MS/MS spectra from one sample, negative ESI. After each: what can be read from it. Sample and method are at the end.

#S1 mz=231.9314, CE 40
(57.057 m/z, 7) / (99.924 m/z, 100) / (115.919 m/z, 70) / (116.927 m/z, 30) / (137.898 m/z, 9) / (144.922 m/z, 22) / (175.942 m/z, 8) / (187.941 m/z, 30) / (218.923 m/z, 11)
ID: Likely inorganic or metal-containing ion. Confidence 0.80. tR 18.8 min.

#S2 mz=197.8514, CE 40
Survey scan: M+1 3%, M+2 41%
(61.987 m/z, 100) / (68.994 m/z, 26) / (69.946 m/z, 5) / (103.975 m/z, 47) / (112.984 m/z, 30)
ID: Likely inorganic or metal-containing ion. Confidence 0.80. tR 19.0 min.

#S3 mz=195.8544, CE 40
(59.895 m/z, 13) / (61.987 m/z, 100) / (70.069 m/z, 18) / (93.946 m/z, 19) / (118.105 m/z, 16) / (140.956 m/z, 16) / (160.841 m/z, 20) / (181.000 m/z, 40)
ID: Likely inorganic or metal-containing ion. Confidence 0.80. tR 19.0 min.

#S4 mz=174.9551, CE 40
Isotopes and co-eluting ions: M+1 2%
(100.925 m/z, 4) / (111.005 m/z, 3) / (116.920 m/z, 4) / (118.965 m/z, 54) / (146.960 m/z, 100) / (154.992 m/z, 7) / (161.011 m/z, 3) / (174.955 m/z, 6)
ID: Reads as calcium adduct ion (CaC3H3O6-). Confidence 0.89. tR 19.0 min.

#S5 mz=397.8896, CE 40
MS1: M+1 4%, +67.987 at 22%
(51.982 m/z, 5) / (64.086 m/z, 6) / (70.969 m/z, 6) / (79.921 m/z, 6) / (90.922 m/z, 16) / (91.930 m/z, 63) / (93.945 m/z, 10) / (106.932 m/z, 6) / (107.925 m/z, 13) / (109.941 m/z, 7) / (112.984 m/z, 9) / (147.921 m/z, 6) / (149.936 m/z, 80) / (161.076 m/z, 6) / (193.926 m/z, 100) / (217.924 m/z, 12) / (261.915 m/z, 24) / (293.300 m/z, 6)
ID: Likely inorganic or metal-containing ion. Confidence 0.80. tR 19.0 min.

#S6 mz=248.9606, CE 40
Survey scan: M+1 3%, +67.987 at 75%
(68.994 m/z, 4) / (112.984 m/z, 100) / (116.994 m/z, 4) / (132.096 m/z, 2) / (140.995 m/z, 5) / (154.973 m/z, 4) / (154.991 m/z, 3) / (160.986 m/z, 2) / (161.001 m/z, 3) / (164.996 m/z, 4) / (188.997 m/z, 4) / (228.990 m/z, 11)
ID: Reads as salt cluster ion (C4O4F6Na-). Confidence 0.97. tR 19.0 min.

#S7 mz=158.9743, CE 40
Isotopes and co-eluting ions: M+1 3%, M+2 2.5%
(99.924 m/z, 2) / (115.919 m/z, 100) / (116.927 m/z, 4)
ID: Likely inorganic or metal-containing ion. Confidence 0.80. tR 19.1 min.

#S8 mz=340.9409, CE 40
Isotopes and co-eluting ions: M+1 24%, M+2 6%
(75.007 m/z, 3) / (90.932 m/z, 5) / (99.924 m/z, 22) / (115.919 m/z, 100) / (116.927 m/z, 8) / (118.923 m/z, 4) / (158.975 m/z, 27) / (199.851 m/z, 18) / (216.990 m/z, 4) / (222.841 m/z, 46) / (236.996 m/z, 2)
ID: Likely inorganic or metal-containing ion. Confidence 0.80. tR 19.1 min.

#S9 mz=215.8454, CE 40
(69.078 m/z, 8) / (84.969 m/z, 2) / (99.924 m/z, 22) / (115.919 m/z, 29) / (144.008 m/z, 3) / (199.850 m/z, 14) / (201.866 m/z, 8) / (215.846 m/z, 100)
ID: Likely inorganic or metal-containing ion. Confidence 0.80. tR 19.1 min.

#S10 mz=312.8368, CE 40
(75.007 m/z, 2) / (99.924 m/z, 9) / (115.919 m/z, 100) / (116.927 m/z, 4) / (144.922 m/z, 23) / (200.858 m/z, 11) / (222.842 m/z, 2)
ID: Likely inorganic or metal-containing ion. Confidence 0.80. tR 19.1 min.

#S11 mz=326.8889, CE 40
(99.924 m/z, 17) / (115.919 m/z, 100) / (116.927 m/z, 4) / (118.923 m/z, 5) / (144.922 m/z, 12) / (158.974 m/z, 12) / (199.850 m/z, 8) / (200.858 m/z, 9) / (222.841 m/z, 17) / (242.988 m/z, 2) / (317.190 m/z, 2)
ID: Likely inorganic or metal-containing ion. Confidence 0.80. tR 19.1 min.

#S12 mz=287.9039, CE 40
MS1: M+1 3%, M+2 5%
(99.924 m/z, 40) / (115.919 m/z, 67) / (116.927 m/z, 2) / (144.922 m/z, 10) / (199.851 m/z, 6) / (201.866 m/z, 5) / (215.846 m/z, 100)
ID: Likely inorganic or metal-containing ion. Confidence 0.80. tR 19.1 min.

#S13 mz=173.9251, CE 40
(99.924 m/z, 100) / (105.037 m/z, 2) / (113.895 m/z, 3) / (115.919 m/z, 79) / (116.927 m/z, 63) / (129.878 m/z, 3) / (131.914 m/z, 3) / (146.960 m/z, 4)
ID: Likely inorganic or metal-containing ion. Confidence 0.80. tR 19.1 min.

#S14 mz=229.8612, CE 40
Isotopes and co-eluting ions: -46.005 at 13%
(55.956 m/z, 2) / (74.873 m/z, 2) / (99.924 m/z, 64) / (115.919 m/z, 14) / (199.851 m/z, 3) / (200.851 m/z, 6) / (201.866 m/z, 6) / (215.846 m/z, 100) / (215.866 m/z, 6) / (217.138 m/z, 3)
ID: Likely inorganic or metal-containing ion. Confidence 0.80. tR 19.1 min.

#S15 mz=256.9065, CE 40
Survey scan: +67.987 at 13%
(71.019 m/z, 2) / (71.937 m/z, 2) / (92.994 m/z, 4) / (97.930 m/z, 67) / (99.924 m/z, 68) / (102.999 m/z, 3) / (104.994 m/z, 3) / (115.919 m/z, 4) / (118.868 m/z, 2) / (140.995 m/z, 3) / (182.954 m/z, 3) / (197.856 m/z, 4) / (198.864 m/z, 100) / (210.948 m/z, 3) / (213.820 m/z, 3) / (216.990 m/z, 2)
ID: Likely inorganic or metal-containing ion. Confidence 0.80. tR 19.1 min.

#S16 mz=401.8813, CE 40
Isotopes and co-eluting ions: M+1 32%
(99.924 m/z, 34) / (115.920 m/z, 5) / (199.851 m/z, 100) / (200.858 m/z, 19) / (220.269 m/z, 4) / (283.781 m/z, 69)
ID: Likely inorganic or metal-containing ion. Confidence 0.80. tR 19.1 min.

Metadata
Organism: Mus musculus
Instrument: Thermo Q Exactive Plus Orbitrap
Genotype: Fgf21 floxed control (wild type)
Material: heart
Treatment: sham surgery (control)
Time: 2 weeks post-surgery
Method: negative ion mode, reversed phase C18
Sample metadata: surgery: Sham
Dataset: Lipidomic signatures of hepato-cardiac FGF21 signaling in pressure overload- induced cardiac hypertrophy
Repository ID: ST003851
